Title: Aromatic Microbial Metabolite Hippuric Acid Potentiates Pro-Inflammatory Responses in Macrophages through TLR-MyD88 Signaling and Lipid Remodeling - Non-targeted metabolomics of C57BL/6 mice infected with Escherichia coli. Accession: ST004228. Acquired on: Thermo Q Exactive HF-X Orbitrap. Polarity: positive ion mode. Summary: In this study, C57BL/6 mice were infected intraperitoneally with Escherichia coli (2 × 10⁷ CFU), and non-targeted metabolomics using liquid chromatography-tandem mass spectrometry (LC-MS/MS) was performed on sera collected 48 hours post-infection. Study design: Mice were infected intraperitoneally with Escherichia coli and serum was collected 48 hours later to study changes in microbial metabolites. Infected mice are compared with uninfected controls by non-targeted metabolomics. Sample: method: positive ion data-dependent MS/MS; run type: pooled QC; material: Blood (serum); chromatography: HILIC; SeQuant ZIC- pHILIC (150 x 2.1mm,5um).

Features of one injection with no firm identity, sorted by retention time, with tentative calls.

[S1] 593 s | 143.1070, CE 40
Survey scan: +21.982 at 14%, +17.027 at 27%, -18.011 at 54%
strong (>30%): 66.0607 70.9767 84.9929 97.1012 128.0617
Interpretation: Likely formula C8H14O2 ([M+H]+, ion C8H15O2+).

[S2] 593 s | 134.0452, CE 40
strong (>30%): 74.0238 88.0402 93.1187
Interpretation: Assigned ions: 88.0402 C3H6NO2+, 74.0238 C2H4NO2+. Likely formula C4H7NO4 ([M+H]+, ion C4H8NO4+).
Candidates for C4H7NO4 [M+H]+, with the chance of each: Aspartic acid, NC(CC(=O)O)C(=O)O, p=0.48; 3-[formyl(hydroxy)amino]propanoic acid, O=CN(O)CCC(=O)O, p=0.05; not listed, p=0.47

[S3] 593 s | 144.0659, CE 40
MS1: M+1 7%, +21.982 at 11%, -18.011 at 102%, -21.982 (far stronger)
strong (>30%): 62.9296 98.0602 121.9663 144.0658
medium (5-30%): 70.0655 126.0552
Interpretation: Peaks explained: 126.0552 C6H8NO2+, 98.0602 C5H8NO+, 70.0655 C4H8N+. Ion formula probably C6H10NO3+.
